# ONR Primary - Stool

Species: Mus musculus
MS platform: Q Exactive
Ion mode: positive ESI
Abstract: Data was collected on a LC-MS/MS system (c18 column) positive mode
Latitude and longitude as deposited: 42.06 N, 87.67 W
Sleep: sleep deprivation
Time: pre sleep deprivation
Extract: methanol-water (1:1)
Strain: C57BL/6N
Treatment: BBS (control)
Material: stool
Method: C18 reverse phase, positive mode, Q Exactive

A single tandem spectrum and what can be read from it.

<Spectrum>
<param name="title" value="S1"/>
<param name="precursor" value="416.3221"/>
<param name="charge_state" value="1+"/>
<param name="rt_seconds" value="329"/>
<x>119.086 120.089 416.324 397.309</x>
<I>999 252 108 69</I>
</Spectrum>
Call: The ion is C27H43O3+. What was isolated is the M+1 isotope of that ion.
